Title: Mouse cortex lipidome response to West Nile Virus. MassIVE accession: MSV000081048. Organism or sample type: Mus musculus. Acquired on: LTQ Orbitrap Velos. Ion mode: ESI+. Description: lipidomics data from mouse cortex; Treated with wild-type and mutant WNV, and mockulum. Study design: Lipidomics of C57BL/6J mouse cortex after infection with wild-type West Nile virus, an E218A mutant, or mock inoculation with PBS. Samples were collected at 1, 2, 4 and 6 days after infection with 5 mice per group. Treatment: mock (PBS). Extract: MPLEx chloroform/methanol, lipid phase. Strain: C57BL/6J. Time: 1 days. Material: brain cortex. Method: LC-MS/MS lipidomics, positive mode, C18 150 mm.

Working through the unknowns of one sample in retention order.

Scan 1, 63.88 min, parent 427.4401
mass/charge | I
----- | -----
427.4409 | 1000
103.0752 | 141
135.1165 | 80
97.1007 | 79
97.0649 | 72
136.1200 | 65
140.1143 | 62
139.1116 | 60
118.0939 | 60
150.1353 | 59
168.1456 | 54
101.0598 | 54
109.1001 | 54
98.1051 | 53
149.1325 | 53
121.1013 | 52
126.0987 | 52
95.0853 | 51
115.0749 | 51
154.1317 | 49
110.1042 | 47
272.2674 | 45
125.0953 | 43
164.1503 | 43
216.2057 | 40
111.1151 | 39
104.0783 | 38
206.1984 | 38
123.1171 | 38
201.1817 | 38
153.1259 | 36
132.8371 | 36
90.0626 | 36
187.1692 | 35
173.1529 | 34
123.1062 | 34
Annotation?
Low-mass fragments fit 149.1325 C11H17+, 139.1116 C9H15O+, 135.1165 C10H15+, 123.1171 C9H15+, 121.1013 C9H13+, 103.0752 C5H11O2+, 101.0598 C5H9O2+, 97.1007 C7H13+, 97.0649 C6H9O+, 95.0853 C7H11+. Formula: undetermined. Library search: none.

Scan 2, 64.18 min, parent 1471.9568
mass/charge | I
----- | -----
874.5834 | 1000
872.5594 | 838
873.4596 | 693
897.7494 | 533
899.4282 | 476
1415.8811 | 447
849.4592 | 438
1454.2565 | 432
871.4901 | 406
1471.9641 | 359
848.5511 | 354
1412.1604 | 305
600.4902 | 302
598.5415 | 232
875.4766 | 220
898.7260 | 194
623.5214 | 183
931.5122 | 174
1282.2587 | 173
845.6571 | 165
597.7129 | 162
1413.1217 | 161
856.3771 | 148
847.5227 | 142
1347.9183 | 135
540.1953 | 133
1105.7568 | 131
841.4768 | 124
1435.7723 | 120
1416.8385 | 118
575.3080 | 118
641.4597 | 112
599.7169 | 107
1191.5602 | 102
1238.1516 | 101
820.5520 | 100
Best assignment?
Tentative composition C81H142NaO17P2+. A better scan would help confirm this. Some main peaks are unassigned, so the spectrum may be mixed.

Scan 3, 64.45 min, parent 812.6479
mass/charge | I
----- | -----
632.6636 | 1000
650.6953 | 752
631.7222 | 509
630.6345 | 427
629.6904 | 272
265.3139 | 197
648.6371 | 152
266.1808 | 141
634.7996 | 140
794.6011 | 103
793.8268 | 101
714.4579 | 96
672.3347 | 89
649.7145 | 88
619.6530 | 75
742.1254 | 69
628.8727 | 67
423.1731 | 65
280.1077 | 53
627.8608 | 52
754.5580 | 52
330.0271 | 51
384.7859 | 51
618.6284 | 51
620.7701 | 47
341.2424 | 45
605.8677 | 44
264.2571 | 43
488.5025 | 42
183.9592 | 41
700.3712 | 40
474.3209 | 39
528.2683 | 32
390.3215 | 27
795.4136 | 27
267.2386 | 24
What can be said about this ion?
Ion formula C47H91NO7P+; adduct and structure open. A better scan would help confirm this.

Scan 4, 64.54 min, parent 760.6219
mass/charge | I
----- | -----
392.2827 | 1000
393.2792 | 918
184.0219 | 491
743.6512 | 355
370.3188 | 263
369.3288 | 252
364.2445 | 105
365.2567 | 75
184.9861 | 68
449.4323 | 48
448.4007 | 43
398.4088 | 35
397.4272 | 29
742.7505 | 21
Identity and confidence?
Ion formula C43H87NO7P+; adduct and structure open. Likely class: Glycerophospholipids. A better scan would help confirm this.
Assigned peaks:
- 393.2792: C27H37O2+
- 449.4323: C30H57O2+

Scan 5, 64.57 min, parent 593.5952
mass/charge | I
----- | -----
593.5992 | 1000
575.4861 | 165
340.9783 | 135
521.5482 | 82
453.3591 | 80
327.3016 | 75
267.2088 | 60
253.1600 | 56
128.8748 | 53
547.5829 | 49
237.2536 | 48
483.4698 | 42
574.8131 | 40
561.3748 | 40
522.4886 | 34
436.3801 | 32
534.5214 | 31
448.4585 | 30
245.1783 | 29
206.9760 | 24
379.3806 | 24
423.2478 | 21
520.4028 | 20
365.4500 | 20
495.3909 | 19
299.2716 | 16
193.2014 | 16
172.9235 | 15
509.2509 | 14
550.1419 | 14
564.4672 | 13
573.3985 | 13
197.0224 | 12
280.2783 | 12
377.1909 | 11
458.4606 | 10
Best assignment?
Ion formula C38H77N2O2+; adduct and structure open. A better scan would help confirm this.

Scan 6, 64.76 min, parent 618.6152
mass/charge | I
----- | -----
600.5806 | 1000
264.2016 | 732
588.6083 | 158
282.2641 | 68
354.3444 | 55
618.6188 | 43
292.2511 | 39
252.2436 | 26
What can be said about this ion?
A weak lead: Cer 41:1;O2, C41H81NO3, [M+H-H2O]+. A better scan would help confirm this.
Assigned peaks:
- 588.6083: C40H78NO+ (CH2O lost)
- 600.5806: C41H76O2+•
- 618.6188: precursor

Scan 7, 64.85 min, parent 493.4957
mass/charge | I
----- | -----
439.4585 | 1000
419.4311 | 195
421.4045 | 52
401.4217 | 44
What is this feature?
Tentative composition C33H65O2+. Another ion of the same compound would help confirm this.

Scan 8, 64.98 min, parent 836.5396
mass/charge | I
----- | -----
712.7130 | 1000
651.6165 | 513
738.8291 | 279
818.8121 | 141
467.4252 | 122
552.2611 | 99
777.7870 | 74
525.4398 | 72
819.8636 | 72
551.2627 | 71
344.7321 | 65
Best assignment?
Tentative composition C46H79NO10P+.

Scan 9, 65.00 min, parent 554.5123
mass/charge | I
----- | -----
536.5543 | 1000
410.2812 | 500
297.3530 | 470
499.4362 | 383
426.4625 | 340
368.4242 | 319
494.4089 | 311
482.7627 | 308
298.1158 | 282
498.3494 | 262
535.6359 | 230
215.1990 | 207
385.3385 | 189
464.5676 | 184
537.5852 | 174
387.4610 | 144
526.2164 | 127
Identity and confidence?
Ion formula C34H68NO4+; adduct and structure open. A better scan would help confirm this.

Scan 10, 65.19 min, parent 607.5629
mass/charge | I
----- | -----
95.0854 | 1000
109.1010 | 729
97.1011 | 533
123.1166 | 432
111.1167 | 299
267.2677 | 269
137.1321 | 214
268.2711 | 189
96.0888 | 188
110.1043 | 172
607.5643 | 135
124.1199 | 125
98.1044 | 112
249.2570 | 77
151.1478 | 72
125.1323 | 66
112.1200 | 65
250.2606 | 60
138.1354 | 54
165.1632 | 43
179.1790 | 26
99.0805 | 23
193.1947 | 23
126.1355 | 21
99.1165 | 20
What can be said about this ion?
Ion formula C39H75O4+; adduct and structure open.
Assigned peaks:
- 95.0854: C7H11+
- 97.1011: C7H13+
- 109.1010: C8H13+
- 111.1167: C8H15+
- 123.1166: C9H15+
- 125.1323: C9H17+
- 137.1321: C10H17+
- 151.1478: C11H19+
- 165.1632: C12H21+
- 249.2570: C18H33+
- 267.2677: C18H35O+
- 607.5643: precursor

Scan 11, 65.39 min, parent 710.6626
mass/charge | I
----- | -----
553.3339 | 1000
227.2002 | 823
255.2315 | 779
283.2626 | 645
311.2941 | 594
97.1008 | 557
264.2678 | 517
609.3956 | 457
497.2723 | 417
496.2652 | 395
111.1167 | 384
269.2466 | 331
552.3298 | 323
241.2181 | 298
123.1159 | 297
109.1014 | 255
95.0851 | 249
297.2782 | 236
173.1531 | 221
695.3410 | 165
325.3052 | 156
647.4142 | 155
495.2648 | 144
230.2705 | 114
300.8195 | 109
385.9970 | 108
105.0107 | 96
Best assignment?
Tentative composition C44H88NO5+.
Assigned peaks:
- 95.0851: C7H11+
- 97.1008: C7H13+
- 109.1014: C8H13+
- 111.1167: C8H15+
- 123.1159: C9H15+
- 173.1531: C10H21O2+
- 227.2002: C14H27O2+
- 255.2315: C16H31O2+
- 264.2678: C18H34N+
- 269.2466: C17H33O2+
- 283.2626: C18H35O2+
- 297.2782: C19H37O2+
- 311.2941: C20H39O2+

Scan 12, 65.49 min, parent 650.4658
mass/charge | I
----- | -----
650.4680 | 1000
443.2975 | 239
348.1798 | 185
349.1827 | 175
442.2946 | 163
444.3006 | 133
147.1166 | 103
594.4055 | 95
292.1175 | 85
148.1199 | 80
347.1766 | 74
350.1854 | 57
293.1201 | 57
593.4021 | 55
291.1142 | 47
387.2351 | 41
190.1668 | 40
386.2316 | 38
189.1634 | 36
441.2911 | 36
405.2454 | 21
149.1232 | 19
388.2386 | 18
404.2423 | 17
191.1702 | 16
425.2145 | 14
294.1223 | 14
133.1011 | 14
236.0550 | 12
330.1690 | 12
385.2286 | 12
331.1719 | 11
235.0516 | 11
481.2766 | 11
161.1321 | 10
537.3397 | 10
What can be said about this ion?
Neutral losses: C4H8 to 594.4055. Low-mass fragments fit 147.1166 C11H15+, 133.1011 C10H13+. Formula: undetermined. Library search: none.

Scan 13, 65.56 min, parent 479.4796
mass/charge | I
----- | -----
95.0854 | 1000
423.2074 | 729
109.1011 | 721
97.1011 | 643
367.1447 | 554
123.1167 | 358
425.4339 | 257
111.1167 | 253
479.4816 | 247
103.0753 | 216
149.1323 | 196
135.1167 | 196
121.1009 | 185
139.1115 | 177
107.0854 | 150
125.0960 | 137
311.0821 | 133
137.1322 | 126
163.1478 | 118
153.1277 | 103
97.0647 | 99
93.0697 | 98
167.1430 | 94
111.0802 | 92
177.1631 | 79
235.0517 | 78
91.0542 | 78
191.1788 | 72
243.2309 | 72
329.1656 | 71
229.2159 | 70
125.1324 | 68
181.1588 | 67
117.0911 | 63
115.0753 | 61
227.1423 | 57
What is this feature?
Tentative composition C32H63O2+.
Assigned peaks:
- 91.0542: C7H7+
- 93.0697: C7H9+
- 95.0854: C7H11+
- 97.0647: C6H9O+
- 97.1011: C7H13+
- 103.0753: C5H11O2+
- 107.0854: C8H11+
- 109.1011: C8H13+
- 111.0802: C7H11O+
- 111.1167: C8H15+
- 115.0753: C6H11O2+
- 117.0911: C6H13O2+
- 121.1009: C9H13+
- 123.1167: C9H15+
- 125.0960: C8H13O+
- 125.1324: C9H17+
- 135.1167: C10H15+
- 137.1322: C10H17+
- 139.1115: C9H15O+
- 149.1323: C11H17+
- 153.1277: C10H17O+
- 163.1478: C12H19+
- 167.1430: C11H19O+
- 177.1631: C13H21+
- 181.1588: C12H21O+
- 191.1788: C14H23+
- 229.2159: C14H29O2+
- 243.2309: C15H31O2+
- 425.4339: C28H57O2+ (C4H6 lost)
- 479.4816: precursor

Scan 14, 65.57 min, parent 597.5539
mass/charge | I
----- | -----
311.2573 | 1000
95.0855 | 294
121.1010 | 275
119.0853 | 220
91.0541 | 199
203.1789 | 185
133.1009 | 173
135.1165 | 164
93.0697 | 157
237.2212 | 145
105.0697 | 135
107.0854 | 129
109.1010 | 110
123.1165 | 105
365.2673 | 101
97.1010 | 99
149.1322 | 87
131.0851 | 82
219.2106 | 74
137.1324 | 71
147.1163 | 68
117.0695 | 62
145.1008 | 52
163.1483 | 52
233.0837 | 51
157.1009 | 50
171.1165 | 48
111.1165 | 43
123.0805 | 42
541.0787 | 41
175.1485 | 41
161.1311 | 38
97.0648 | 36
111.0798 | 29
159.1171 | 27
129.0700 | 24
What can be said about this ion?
Formula candidates: C36H73N2O4+, score 0.70. Under C36H73N2O4+: fragments: 311.2573 C19H35O3+, 237.2212 C16H29O+, 219.2106 C16H27+, 203.1789 C15H23+, 175.1485 C13H19+, 171.1165 C13H15+, 163.1483 C12H19+, 157.1009 C12H13+, 149.1322 C11H17+, 147.1163 C11H15+, 145.1008 C11H13+, 137.1324 C10H17+, 135.1165 C10H15+, 133.1009 C10H13+, 131.0851 C10H11+, 123.1165 C9H15+, 123.0805 C8H11O+, 121.1010 C9H13+, 119.0853 C9H11+, 117.0695 C9H9+, 111.1165 C8H15+, 109.1010 C8H13+, 107.0854 C8H11+, 105.0697 C8H9+, 97.1010 C7H13+, 95.0855 C7H11+, 93.0697 C7H9+, 91.0541 C7H7+. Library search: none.

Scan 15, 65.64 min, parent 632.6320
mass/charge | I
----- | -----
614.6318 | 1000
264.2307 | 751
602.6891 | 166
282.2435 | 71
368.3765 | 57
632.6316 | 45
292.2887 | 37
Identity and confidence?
Ion formula C42H82NO2+; adduct and structure open. A better scan would help confirm this. Some main peaks are unassigned, so the spectrum may be mixed.
